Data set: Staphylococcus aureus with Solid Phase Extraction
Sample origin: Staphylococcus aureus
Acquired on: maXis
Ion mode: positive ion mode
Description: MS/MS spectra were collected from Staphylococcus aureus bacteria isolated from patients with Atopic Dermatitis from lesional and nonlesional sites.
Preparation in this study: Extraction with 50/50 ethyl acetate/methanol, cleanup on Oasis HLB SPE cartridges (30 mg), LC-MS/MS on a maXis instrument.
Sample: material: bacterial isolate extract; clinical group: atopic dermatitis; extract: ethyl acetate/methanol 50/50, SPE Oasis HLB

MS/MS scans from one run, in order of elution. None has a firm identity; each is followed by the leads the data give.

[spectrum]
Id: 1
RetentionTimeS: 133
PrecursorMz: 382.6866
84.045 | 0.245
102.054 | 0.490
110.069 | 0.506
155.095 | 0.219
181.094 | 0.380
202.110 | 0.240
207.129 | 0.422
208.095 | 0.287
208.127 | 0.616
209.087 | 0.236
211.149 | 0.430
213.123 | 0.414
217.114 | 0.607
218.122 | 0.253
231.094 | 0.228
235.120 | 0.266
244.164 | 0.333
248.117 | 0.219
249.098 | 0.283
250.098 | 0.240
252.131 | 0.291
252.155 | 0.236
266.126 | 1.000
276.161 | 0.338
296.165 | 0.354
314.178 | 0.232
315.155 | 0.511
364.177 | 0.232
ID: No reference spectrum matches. No formula scored well. Small ions: 102.054 C4H8NO2+, 84.045 C4H6NO+. Commonly read as 84.045 (glutamate or glutamine fragment), though other structures fit.

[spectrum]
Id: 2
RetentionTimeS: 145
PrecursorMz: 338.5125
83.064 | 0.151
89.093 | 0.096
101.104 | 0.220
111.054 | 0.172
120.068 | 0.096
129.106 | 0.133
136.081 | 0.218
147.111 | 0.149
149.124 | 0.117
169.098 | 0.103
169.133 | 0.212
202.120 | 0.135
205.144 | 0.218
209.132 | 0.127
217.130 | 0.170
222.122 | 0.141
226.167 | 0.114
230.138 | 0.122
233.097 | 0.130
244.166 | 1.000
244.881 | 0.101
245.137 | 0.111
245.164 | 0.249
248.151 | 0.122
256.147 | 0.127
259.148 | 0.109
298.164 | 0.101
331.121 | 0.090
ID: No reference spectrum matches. No formula scored well.

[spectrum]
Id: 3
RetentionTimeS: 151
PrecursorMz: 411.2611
120.150 | 0.043
153.109 | 0.122
166.091 | 0.122
169.133 | 0.159 "C9H17N2O+"
181.099 | 0.229 "C14H13+"
197.128 | 0.306 "C10H17N2O2+"
204.106 | 0.088
215.095 | 0.100
215.139 | 0.612 "C10H19N2O3+"
244.160 | 0.091
245.167 | 0.136
264.120 | 0.059 "C14H18NO4+"
288.115 | 0.088
295.134 | 0.107
295.194 | 0.109 "C11H27N4O5+"
298.177 | 0.295
300.180 | 0.075
312.188 | 0.122 "C15H26N3O4+ (C5H9NO lost)"
341.220 | 0.075 "C16H29N4O4+ (C4H6O lost)"
361.255 | 0.052
365.250 | 0.136 "C19H33N4O3+ (CH2O2 lost)"
370.163 | 0.104
378.197 | 0.084
386.144 | 0.127
400.207 | 0.122
409.148 | 0.120
409.226 | 0.079
411.260 | 1.000 "C20H35N4O5+ precursor"
ID: Ion formula probably C20H35N4O5+. This scan alone may not settle the call.

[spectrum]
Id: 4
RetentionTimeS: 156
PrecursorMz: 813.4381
183.150 | 0.119 "C10H19N2O+"
187.071 | 0.052
198.132 | 0.054
211.137 | 0.120
215.140 | 0.046
217.121 | 0.227
251.144 | 0.074
257.116 | 0.074
284.125 | 0.116
294.181 | 0.107 "C15H24N3O3+"
312.153 | 0.113
312.192 | 0.416
313.197 | 0.104
369.173 | 0.055
378.218 | 0.049
387.180 | 0.061
412.268 | 0.042
427.100 | 0.045
480.248 | 0.047
496.283 | 0.066
498.259 | 0.051
498.317 | 0.057
506.108 | 0.066 "C15H20N7O13+"
528.296 | 0.453
579.313 | 0.044
597.334 | 0.187
765.321 | 0.048
813.440 | 1.000 "C36H61N8O13+ precursor"
ID: Ion formula probably C36H61N8O13+. This scan alone may not settle the call.

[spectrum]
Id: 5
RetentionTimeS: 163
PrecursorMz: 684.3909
166.047 | 0.149
183.146 | 0.116
184.050 | 0.118 "C10H6N3O+"
185.165 | 0.191 "C10H21N2O+"
200.142 | 0.127 "C14H18N+"
212.103 | 0.107 "C9H14N3O3+"
215.139 | 0.474 "C10H19N2O3+"
217.112 | 0.169
217.135 | 0.129
229.166 | 0.118 "C10H21N4O2+"
230.079 | 0.110
230.114 | 0.768
243.137 | 1.000
245.144 | 0.112
254.120 | 0.110
280.122 | 0.127 "C8H18N5O6+"
326.173 | 0.121
331.167 | 0.110
351.175 | 0.114
356.213 | 0.355
357.091 | 0.121
376.169 | 0.114
427.300 | 0.114
430.928 | 0.158
455.286 | 0.250
457.291 | 0.116
473.191 | 0.158 "C19H29N4O10+"
681.321 | 0.208
ID: C31H54N7O10+; most likely C31H53N7O10 as [M+H]+. No structure assigned. Class: Carboxylic acids and derivatives. This scan alone may not settle the call.

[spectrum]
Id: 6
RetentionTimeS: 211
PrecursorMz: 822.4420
116.070 | 0.090 "C5H10NO2+"
167.080 | 0.086 "C8H11N2O2+"
173.130 | 0.200 "C8H17N2O2+"
201.123 | 0.459 "C9H17N2O3+"
217.135 | 0.321 "C13H17N2O+"
245.127 | 0.798 "C14H17N2O2+"
245.905 | 0.089
246.130 | 0.153
263.131 | 0.123 "C16H15N4+"
263.141 | 0.151 "C19H19O+"
263.897 | 0.085
298.182 | 0.106
300.148 | 0.100
300.189 | 0.517
301.187 | 0.117
332.159 | 0.083
333.944 | 0.081
360.192 | 0.599
361.194 | 0.126
380.195 | 0.092
408.195 | 0.120
445.244 | 0.098
506.223 | 0.090
523.253 | 0.151
524.256 | 0.167
581.955 | 0.094
803.349 | 0.090
822.435 | 1.000 "C42H60N7O10+ precursor"
ID: C42H60N7O10+; most likely C42H59N7O10 as [M+H]+. No structure assigned. This scan alone may not settle the call.

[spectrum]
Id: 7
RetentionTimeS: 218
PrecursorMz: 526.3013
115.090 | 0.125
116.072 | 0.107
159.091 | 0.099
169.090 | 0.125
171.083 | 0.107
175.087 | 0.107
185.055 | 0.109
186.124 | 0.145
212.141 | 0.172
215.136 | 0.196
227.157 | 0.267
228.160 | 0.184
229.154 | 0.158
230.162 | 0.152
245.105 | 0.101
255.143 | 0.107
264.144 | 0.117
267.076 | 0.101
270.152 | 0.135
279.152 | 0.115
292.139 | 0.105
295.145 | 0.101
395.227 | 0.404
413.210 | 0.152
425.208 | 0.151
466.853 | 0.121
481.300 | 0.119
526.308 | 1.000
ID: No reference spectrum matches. No formula scored well. Small ions: 116.072 C5H10NO2+.

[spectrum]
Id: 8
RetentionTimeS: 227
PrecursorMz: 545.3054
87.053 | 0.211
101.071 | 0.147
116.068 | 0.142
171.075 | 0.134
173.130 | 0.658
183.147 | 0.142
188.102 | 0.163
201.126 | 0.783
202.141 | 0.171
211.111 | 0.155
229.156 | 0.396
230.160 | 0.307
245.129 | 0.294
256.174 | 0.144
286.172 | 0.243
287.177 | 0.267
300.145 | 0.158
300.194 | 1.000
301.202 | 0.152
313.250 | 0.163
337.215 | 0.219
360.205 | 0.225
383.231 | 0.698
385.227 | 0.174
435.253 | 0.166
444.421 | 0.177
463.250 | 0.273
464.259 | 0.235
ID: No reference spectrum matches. No formula scored well. Small ions: 116.068 C5H10NO2+, 101.071 C4H9N2O+, 87.053 C3H7N2O+.

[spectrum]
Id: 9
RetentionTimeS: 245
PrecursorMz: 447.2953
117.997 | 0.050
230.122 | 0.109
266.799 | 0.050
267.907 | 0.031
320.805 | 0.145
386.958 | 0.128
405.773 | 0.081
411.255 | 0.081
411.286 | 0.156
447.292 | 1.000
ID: Ion formula probably C21H44NaO8+. Another ion of the same compound would help confirm this.

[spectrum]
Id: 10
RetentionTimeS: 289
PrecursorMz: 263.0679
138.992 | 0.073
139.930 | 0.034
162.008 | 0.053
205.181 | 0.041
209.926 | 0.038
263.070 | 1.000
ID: Ion formula C15H12NaO3+; adduct and structure open. Another ion of the same compound would help confirm this.

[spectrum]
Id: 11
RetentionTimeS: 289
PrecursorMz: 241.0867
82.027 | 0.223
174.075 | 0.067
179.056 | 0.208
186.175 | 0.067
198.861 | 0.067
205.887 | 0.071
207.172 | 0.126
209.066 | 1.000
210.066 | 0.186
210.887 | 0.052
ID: Ion formula C15H13O3+; adduct and structure open. This scan alone may not settle the call. Some main peaks are unassigned, so the spectrum may be mixed.

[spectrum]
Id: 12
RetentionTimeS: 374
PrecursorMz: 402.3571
115.001 | 0.067
179.782 | 0.071
218.951 | 0.146
266.165 | 0.124
283.265 | 1.000 "C18H35O2+"
284.271 | 0.266
285.125 | 0.052
305.020 | 0.232
307.077 | 0.202
327.173 | 0.079
402.359 | 0.686 "C23H48NO4+ precursor"
ID: [M]+ of C23H48NO4; a weak lead is 2-hexadecanoyloxyethyl-bis(2-hydroxyethyl)-methylazanium, CCCCCCCCCCCCCCCC(=O)OCC[N+](C)(CCO)CCO or something close to it. This scan alone may not settle the call.
Structure candidates, most likely first: 64% 2-hexadecanoyloxyethyl-bis(2-hydroxyethyl)-methylazanium, CCCCCCCCCCCCCCCC(=O)OCC[N+](C)(CCO)CCO as [M]+; 3% 2-[2-[2-(methylamino)ethoxy]ethoxy]ethyl hexadecanoate, CCCCCCCCCCCCCCCC(=O)OCCOCCOCCNC as [M+H]+; 33% something else

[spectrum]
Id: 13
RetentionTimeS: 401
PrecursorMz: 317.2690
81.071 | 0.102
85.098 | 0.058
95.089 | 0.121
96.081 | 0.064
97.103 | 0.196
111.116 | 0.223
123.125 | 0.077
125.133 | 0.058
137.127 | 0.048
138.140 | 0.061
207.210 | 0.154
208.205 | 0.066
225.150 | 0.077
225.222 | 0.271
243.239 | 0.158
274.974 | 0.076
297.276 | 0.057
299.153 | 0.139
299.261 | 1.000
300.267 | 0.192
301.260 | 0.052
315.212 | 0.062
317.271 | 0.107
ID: Ion formula C18H37O4+; adduct and structure open.

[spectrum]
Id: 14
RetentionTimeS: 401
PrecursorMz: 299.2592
95.083 | 0.087 "C7H11+"
111.121 | 0.099
123.115 | 0.105 "C9H15+"
132.942 | 0.035
150.063 | 0.111
192.184 | 0.095
257.246 | 0.159 "C16H33O2+ (C2H2O lost)"
293.240 | 0.035
299.259 | 1.000 "C18H35O3+ precursor"
ID: Ion formula probably C18H35O3+. This scan alone may not settle the call.

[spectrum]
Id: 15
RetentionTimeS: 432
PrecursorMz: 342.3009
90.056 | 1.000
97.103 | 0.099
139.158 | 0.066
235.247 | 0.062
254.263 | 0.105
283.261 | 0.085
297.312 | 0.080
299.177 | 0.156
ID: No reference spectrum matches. Ranked ion formulas (unconfirmed): C20H40NO3+, score 0.43. Small ions: 90.056 C3H8NO2+.
